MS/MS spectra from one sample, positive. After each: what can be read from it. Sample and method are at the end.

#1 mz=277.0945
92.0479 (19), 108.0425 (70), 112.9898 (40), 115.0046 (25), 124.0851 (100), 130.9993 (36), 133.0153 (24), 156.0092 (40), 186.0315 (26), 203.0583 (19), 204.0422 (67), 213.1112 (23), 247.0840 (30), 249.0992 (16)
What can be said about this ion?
Reads as calcium adduct ion (CaC8H19N3O5+). (p = 0.61). RT 179 s.

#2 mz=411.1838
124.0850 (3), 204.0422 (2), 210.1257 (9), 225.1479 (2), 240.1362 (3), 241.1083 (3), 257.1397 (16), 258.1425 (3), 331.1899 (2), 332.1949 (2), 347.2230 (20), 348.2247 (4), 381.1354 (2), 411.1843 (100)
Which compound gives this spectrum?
Formula candidates: C22H27N4O2S+ (score 0.14, explains 91%). RT 233 s.

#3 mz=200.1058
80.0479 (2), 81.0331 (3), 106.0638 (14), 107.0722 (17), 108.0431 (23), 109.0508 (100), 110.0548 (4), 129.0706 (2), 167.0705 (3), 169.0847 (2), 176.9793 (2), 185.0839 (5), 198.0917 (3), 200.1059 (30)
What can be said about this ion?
Tentatively 3-(4-methylanilino)phenol, Cc1ccc(Nc2cccc(O)c2)cc1 or a related isomer (C13H13NO, [M+H]+). (p = 0.50). RT 335 s.
Peak assignments: m/z 200.1059 precursor; m/z 108.0431 C6H6NO+ (C7H8 lost); m/z 106.0638 C7H8N+ (C6H6O lost)

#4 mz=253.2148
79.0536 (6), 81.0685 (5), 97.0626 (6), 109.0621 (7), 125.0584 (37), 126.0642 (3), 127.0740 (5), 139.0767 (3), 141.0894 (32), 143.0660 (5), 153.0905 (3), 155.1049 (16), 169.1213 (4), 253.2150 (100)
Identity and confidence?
Likely formula C16H28O2 ([M+H]+, ion C16H29O2+). (p = 0.81). RT 427 s.
Peak assignments: m/z 253.2150 precursor; m/z 169.1213 C10H17O2+ (C6H12 lost); m/z 155.1049 C9H15O2+ (C7H14 lost); m/z 153.0905 C9H13O2+; m/z 141.0894 C8H13O2+; m/z 127.0740 C7H11O2+; m/z 125.0584 C7H9O2+; m/z 97.0626 C6H9O+; m/z 81.0685 C6H9+; m/z 79.0536 C6H7+

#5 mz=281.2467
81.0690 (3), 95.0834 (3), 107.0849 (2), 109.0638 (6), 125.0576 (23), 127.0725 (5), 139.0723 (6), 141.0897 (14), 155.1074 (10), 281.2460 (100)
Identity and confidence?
Best ion formula, uncertain: C18H33O2+. (p = 0.70). RT 472 s.
Peak assignments: m/z 281.2460 precursor; m/z 141.0897 C8H13O2+; m/z 125.0576 C7H9O2+; m/z 109.0638 C7H9O+; m/z 107.0849 C8H11+; m/z 95.0834 C7H11+; m/z 81.0690 C6H9+

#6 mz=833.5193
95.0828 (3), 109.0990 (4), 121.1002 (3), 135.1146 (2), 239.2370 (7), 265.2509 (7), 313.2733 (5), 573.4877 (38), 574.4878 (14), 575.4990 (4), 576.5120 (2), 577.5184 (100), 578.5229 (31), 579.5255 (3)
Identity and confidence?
Likely formula C43H77O13P ([M+H]+, ion C43H78O13P+). Likely class: Glycerophospholipids. (p = 0.89). RT 507 s.
Peak assignments: m/z 577.5184 C37H69O4+; m/z 575.4990 C37H67O4+; m/z 573.4877 C37H65O4+; m/z 313.2733 C19H37O3+; m/z 265.2509 C18H33O+; m/z 239.2370 C16H31O+

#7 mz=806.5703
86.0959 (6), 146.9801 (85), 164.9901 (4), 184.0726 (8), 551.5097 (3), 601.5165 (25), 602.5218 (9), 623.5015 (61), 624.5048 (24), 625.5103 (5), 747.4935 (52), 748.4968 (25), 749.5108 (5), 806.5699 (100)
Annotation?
Losses from the precursor: C3H9N to 747.4935. Fragments with one fitting formula: 86.0959 C5H12N+. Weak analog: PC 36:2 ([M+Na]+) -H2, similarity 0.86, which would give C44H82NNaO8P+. RT 536 s.

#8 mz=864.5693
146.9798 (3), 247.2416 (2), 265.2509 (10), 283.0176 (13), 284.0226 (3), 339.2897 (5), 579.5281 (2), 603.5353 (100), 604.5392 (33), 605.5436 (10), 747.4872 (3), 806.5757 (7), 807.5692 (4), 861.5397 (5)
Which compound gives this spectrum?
Best ion formula, uncertain: C45H84O13P+. What was isolated is the M+1 isotope of that ion. RT 546 s.

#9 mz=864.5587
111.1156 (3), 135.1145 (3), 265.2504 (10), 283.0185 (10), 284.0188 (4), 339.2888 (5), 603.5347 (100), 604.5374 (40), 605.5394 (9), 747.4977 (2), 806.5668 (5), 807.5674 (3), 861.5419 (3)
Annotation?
A weak lead: PI 36:2, C45H83O13P, [M+H]+. What was isolated is the M+1 isotope of that ion. (p = 0.67). RT 552 s.

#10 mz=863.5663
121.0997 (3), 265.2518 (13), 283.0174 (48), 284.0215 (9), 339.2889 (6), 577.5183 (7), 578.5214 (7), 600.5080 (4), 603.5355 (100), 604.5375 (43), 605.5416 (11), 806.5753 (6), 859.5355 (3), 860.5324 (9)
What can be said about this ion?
Best ion formula, uncertain: C45H84O13P+. RT 553 s.

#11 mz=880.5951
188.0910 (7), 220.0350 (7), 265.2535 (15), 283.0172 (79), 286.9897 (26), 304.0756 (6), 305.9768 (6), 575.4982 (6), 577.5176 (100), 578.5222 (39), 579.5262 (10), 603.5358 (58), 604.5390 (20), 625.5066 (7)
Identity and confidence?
The ion is C45H87NO13P+. Likely class: Glycerophospholipids. A better scan would help confirm this. (p = 0.97). RT 561 s.
Peak assignments: m/z 625.5066 C34H74O7P+; m/z 577.5176 C37H69O4+; m/z 575.4982 C37H67O4+; m/z 283.0172 C8H12O9P+; m/z 220.0350 C7H11NO5P+; m/z 188.0910 C8H14NO4+

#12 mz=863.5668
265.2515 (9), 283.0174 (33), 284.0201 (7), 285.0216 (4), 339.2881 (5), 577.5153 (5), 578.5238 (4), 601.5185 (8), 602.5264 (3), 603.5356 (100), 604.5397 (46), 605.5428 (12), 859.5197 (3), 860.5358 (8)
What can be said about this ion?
Best ion formula, uncertain: C45H84O13P+. RT 593 s.

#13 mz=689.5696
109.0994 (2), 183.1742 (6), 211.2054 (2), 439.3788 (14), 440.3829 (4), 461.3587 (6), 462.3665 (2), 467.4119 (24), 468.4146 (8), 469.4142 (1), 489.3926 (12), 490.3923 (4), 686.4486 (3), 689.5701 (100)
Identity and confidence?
The ion is C41H78NaO6+. RT 701 s.

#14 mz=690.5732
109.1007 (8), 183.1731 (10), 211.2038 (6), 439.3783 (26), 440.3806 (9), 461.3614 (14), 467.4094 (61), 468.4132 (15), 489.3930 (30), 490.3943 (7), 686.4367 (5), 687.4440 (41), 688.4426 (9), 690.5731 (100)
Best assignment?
Best ion formula, uncertain: C41H78NaO6+. RT 708 s.

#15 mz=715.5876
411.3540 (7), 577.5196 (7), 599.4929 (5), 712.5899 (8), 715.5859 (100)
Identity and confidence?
The ion is C43H80NaO6+. A better scan would help confirm this. RT 725 s.

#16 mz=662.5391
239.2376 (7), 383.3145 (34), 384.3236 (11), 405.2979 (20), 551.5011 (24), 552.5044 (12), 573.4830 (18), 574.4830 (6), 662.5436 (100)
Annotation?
Formula candidates: C40H72NO6+ (score 0.21, explains 92%). RT 747 s.

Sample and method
Source given for the study: food metagenome
MS platform: maXis
Sample metadata: food category: food_source_plant; method: C18 reverse phase UHPLC, ESI positive, Bruker maXis impact HD; material: Candy_NFS; extract: ethanol-water (19:1); setting: solid material, frozen
Title: GFOP - Food - Beverage - Data set 1
MassIVE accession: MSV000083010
